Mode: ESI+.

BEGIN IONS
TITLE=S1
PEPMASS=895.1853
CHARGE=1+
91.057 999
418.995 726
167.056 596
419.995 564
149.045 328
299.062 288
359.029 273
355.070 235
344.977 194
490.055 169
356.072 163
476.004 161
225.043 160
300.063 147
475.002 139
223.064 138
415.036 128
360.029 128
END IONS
By mass alone: 149.045 C5H9O5+. Eluted at 7.6 min.

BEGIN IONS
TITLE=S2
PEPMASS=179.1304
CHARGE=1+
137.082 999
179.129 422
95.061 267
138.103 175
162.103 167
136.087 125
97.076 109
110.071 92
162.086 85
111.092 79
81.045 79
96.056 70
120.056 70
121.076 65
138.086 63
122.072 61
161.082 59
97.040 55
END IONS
Precursor loses C3H6 to 137.082. By mass alone: 162.103 C9H12N3+, 138.103 C7H12N3+, 137.082 C6H9N4+, 136.087 C7H10N3+, 122.072 C6H8N3+, 121.076 C7H9N2+, 120.056 C6H6N3+, 111.092 C6H11N2+, 110.071 C5H8N3+, 97.076 C5H9N2+, 96.056 C4H6N3+, 95.061 C5H7N2+, 81.045 C4H5N2+. Eluted at 7.6 min.

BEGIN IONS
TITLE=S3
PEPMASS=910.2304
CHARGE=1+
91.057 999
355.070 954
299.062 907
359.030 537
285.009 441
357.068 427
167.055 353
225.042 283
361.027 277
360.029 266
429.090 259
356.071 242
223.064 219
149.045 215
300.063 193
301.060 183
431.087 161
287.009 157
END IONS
By mass alone: 149.045 C5H9O5+. Eluted at 7.9 min.

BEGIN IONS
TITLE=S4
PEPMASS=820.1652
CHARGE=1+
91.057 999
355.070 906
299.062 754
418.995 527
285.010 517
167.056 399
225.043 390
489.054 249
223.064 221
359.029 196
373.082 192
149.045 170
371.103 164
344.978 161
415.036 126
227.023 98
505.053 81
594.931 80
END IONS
Likely siloxane background ion. Eluted at 8.0 min.

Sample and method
MS platform: Q Exactive
Study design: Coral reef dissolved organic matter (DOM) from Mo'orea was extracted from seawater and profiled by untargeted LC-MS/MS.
Sample: method: Q Exactive LC-MS/MS, PPL extract; run type: blank
Study: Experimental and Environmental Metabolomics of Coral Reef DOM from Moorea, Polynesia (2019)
